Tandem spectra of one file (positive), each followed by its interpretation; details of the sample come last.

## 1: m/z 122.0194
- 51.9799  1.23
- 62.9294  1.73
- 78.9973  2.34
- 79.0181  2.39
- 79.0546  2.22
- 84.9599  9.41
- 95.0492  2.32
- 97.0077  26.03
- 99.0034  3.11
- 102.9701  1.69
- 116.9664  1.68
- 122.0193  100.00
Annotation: No confident match or formula. Observed at 1.1 min.

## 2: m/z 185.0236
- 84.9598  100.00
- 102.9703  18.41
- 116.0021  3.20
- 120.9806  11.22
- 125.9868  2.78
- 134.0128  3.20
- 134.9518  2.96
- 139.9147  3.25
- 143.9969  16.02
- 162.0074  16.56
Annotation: Reads as calcium adduct ion (CaC5H9N2O3+). Confidence 0.93. Observed at 2.2 min.

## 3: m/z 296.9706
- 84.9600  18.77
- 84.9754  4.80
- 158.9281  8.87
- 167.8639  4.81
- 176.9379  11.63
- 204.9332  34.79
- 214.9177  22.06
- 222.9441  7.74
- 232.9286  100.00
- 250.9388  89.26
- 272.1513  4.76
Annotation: Reads as inorganic or metal-containing ion. Confidence 0.80. Observed at 2.9 min.

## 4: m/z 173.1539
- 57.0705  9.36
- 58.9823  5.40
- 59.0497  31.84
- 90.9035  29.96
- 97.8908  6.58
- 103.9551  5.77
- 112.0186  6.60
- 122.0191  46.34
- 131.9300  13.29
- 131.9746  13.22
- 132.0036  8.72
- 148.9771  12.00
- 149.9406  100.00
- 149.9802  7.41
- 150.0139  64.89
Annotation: The ion is C10H21O2+. Much of the strong signal is not assigned to this ion. Observed at 4.7 min.

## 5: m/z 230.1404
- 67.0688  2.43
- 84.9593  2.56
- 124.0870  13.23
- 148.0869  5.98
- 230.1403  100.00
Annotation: The ion is C12H16N5+. This scan alone may not settle the call. Confidence 0.91. Observed at 5.0 min.
Annotated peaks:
  124.0870 = C6H10N3+ (loss of C6H6N2)
  148.0869 = C8H10N3+ (loss of C4H6N2)
  230.1403 = precursor

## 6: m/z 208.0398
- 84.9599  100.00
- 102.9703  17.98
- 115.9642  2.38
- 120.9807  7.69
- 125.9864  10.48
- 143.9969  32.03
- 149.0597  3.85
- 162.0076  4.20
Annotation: Reads as calcium adduct ion (CaC7H10N3O2+). Confidence 0.80. Observed at 6.5 min.

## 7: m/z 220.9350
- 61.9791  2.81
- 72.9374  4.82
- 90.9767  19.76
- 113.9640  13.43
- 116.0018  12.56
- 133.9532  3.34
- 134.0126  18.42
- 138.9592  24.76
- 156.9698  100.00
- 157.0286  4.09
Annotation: Reads as inorganic or metal-containing ion. Confidence 0.80. Observed at 6.8 min.

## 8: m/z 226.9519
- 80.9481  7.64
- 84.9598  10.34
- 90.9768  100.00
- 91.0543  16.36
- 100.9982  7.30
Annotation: Reads as inorganic or metal-containing ion. Confidence 0.65. Observed at 7.0 min.

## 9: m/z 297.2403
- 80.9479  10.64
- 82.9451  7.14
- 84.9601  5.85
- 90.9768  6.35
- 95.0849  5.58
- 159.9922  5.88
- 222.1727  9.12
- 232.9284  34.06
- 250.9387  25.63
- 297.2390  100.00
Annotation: Reads as inorganic or metal-containing ion. This scan alone may not settle the call. Confidence 0.78. Observed at 7.2 min.

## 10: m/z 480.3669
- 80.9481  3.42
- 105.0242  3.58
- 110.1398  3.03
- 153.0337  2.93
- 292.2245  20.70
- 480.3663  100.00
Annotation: Tentative composition C26H51NNaO5+. This scan alone may not settle the call. Confidence 0.88. Observed at 7.4 min.
Annotated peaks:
  292.2245 = C16H31NNaO2+ (loss of C10H20O3)
  480.3663 = precursor

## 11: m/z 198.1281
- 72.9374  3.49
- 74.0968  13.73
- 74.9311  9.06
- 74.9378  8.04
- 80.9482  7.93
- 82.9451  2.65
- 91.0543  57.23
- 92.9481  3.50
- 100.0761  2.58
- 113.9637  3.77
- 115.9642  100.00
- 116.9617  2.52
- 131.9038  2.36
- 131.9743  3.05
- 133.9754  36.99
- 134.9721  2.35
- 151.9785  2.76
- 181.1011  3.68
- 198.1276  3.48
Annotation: The ion is C14H16N+. Much of the strong signal is not assigned to this ion. Observed at 7.5 min.

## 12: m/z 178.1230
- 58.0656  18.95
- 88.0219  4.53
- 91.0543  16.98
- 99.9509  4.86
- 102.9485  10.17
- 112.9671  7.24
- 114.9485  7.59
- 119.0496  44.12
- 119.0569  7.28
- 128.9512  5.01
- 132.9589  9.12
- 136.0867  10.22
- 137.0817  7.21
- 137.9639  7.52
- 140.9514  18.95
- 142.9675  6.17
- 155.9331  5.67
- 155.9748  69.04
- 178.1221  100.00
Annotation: Precursor loses C3H9N to 119.0496. Observed at 8.3 min.

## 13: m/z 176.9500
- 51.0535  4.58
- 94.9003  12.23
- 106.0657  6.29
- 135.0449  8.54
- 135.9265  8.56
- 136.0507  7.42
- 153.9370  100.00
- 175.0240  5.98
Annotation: Reads as inorganic or metal-containing ion. Confidence 0.80. Observed at 9.1 min.

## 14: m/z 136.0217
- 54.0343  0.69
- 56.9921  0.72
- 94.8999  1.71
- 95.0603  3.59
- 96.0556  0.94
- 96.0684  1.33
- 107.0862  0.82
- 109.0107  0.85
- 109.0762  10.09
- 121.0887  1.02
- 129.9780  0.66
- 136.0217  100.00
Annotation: No confident match or formula. Observed at 9.2 min.

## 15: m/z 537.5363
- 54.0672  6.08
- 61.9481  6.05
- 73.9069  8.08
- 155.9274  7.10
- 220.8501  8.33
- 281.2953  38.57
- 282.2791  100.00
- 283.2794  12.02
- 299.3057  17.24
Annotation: [M+H]+ of C34H68N2O2; a weak lead is N-[2-(hexadecanoylamino)ethyl]hexadecanamide, CCCCCCCCCCCCCCCC(=O)NCCNC(=O)CCCCCCCCCCCCCCC or something close to it. Class: Fatty Acyls. Confidence 0.67. Observed at 9.6 min.
Annotated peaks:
  281.2953 = C18H37N2+
  282.2791 = C18H36NO+
  299.3057 = C18H39N2O+
Ranked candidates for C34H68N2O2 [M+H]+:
  N-[2-(hexadecanoylamino)ethyl]hexadecanamide, CCCCCCCCCCCCCCCC(=O)NCCNC(=O)CCCCCCCCCCCCCCC 67%
  other 33%

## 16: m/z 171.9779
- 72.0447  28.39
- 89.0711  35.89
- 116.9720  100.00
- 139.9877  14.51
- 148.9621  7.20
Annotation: No annotation. Observed at 9.7 min.

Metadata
Acquired on: Q Exactive
Study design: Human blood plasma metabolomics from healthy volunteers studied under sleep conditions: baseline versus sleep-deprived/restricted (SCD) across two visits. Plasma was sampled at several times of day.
Method: C18 positive mode Q Exactive
Run type: blank
Data set: ONR Primary - Human-Plasma
